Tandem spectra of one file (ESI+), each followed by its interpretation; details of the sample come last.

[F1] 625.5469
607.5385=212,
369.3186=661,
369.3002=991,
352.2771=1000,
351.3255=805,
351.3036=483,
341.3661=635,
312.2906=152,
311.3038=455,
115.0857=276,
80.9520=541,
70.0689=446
Mass differences fit H2O to 607.5385. Small ions: 115.0857 C5H11N2O+. Formula: undetermined. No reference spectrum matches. Retention 35.5 min.

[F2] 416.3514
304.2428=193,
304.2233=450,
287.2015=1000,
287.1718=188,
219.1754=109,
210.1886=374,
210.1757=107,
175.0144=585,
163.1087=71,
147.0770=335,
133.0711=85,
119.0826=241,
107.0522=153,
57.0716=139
Ion formula probably C27H46NO2+. Some main peaks are unassigned, so the spectrum may be mixed. Retention 35.1 min.

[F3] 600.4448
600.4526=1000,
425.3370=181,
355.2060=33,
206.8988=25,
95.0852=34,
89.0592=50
Small ions: 95.0852 C7H11+, 89.0592 C4H9O2+. Commonly read as 89.0592 (polyethylene glycol unit), though other structures fit. Formula: undetermined. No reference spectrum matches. Retention 35.7 min.

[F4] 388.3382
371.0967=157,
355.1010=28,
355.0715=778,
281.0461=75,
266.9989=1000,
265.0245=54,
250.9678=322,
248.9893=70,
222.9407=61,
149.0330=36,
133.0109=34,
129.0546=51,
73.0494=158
Reads as siloxane background ion. Estimated probability 0.95. Retention 35.1 min.

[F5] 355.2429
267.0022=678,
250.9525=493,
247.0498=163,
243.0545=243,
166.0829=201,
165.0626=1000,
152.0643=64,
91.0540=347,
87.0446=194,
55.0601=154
Small ions: 91.0540 C7H7+, 87.0446 C4H7O2+. Commonly read as 91.0540 (benzyl or tropylium), though other structures fit. Formula: undetermined. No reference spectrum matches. Retention 36.5 min.

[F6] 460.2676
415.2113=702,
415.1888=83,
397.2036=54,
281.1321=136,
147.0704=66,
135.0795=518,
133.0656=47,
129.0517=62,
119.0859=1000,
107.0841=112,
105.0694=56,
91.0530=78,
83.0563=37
Mass differences fit C2H7N to 415.2113. Small ions: 119.0859 C9H11+, 105.0694 C8H9+. Formula: undetermined. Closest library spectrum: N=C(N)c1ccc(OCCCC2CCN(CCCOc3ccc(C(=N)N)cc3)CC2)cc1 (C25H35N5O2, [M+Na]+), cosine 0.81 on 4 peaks; too weak to name it. Retention 36.1 min.

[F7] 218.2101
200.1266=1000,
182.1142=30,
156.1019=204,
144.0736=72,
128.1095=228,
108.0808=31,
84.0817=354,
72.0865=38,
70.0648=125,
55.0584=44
Formula: undetermined. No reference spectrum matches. Retention 36.7 min.

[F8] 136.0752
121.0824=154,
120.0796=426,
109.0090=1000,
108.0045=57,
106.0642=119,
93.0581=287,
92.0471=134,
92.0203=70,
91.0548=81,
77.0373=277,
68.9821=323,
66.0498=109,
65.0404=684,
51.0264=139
Ion formula probably C8H10NO+. This spectrum alone may not be enough to confirm it. Retention 35.5 min.

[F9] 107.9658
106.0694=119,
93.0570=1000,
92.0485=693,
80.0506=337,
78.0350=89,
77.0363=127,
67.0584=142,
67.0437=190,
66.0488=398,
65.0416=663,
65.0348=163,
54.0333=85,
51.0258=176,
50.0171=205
Formula: undetermined. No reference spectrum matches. Retention 34.9 min.

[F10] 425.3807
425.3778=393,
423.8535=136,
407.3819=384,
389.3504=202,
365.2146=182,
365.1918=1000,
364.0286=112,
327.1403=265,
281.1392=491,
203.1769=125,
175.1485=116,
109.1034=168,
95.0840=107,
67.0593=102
Formula: undetermined. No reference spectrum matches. Retention 36.5 min.

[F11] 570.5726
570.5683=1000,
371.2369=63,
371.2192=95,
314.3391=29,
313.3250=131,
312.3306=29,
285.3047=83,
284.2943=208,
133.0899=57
Ion formula probably C36H74NO3+. What was isolated is the M+2 isotope of that ion. Retention 35.8 min.

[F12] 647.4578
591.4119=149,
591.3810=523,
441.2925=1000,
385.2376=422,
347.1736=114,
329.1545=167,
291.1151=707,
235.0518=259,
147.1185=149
[M+H]+ of C42H63O3P; best candidate, uncertain: Irgafos 168, CC(C)(C)c1ccc(OP(Oc2ccc(C(C)(C)C)cc2C(C)(C)C)Oc2ccc(C(C)(C)C)cc2C(C)(C)C)c(C(C)(C)C)c1. Estimated probability 0.53. Retention 36.2 min.
Ranked candidates for C42H63O3P [M+H]+: 53% Irgafos 168, CC(C)(C)c1ccc(OP(Oc2ccc(C(C)(C)C)cc2C(C)(C)C)Oc2ccc(C(C)(C)C)cc2C(C)(C)C)c(C(C)(C)C)c1; 47% none of these
Peaks: 291.1151: C16H20O3P+; 235.0518: C12H12O3P+

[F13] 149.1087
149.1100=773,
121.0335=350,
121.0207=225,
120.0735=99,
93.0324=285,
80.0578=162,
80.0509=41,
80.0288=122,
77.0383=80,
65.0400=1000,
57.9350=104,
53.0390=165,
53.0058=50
Small ions: 77.0383 C6H5+, 53.0390 C4H5+. Formula: undetermined. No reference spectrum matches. Retention 36.7 min.

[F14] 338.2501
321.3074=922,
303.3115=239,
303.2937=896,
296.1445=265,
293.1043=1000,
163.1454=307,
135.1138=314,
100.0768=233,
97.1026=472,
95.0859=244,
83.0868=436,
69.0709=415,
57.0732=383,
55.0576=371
Small ions: 100.0768 C5H10NO+, 95.0859 C7H11+, 83.0868 C6H11+, 69.0709 C5H9+. Formula: undetermined. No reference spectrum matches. Retention 37.3 min.

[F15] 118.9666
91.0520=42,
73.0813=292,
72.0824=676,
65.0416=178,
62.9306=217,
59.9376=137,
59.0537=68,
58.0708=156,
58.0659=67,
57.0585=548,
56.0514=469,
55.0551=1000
Formula: undetermined. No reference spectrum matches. Retention 35.9 min.

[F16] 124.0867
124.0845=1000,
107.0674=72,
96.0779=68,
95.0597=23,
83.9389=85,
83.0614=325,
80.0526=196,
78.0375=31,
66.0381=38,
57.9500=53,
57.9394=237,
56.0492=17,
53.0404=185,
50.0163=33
Small ions: 83.0614 C4H7N2+, 56.0492 C3H6N+. Formula: undetermined. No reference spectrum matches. Retention 34.9 min.

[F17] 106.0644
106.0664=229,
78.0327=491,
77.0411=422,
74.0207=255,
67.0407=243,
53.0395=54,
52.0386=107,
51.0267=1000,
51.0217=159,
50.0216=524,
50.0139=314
Mass differences fit C2H4 to 78.0327. Small ions: 53.0395 C4H5+. Formula: undetermined. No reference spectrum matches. Retention 36.7 min.

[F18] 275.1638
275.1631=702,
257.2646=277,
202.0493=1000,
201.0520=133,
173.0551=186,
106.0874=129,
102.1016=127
Small ions: 102.1016 C4H12N3+. Formula: undetermined. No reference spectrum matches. Retention 36.8 min.

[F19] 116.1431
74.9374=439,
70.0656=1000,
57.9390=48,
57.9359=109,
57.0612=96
Ion formula probably C7H18N+. Some main peaks are unassigned, so the spectrum may be mixed. Retention 35.3 min.

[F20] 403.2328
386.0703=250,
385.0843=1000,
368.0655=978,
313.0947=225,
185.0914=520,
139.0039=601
Ion formula probably C20H35O8+. Retention 36.8 min.

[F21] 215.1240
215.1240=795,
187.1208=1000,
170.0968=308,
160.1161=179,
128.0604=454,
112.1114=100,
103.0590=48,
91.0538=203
Formula: undetermined. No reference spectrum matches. Retention 36.1 min.

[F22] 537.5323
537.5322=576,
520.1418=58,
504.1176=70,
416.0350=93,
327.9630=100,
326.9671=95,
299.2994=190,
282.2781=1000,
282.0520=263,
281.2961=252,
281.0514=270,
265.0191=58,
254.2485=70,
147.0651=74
Likely formula C34H68N2O2 ([M+H]+, ion C34H69N2O2+). Estimated probability 0.74. Retention 36.0 min.
Ranked candidates for C34H68N2O2 [M+H]+: 38% N-[2-(hexadecanoylamino)ethyl]hexadecanamide, CCCCCCCCCCCCCCCC(=O)NCCNC(=O)CCCCCCCCCCCCCCC; 8% 2-hexyl-N-[2-(2-hexyldecanoylamino)ethyl]decanamide, CCCCCCCCC(CCCCCC)C(=O)NCCNC(=O)C(CCCCCC)CCCCCCCC; 54% none of these
Peaks: 537.5322: precursor; 282.2781: C18H36NO+; 281.2961: C18H37N2+; 254.2485: C16H32NO+

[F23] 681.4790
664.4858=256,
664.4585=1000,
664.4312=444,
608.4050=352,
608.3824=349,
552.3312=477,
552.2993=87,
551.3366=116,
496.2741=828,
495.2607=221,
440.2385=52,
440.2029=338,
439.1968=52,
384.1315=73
Ion formula probably C42H67NO4P+. What was isolated is the M+1 isotope of that ion. Retention 37.1 min.

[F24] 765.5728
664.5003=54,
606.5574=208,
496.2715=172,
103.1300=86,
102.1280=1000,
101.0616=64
A weak lead: PS O-34:1, C40H78NO9P, [M+NH4]+. Estimated probability 0.55. Retention 37.0 min.
Peaks: 606.5574: C35H77NO4P+ (C5H5NO5 lost); 102.1280: C6H16N+

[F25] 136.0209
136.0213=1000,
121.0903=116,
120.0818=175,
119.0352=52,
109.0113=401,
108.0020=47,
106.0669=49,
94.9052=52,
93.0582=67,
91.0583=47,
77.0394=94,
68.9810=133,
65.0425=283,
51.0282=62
The ion is C7H6NS+. This scan alone may not settle the call. Retention 36.1 min.

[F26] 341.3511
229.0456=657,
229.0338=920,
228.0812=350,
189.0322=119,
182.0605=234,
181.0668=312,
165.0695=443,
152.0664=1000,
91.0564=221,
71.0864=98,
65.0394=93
Small ions: 71.0864 C5H11+, 65.0394 C5H5+. Formula: undetermined. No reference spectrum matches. Retention 36.4 min.

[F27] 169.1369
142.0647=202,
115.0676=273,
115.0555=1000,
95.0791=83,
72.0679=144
Formula: undetermined. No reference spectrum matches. Retention 36.8 min.

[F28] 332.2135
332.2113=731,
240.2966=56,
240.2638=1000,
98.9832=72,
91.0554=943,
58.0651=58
Small ions: 91.0554 C7H7+, 58.0651 C3H8N+. Commonly read as 91.0554 (benzyl or tropylium), though other structures fit. Formula: undetermined. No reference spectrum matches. Retention 35.9 min.

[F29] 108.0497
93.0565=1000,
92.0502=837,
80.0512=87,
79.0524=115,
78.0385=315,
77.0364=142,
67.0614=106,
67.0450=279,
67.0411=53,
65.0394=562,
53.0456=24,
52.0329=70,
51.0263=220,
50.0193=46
Mass differences fit CH2O to 78.0385. Formula: undetermined. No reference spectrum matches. Retention 36.8 min.

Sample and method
Source given for the study: vinegar
MS platform: Agilent 5977B,  TripleTOF5600
Material: commercial vinegar
Data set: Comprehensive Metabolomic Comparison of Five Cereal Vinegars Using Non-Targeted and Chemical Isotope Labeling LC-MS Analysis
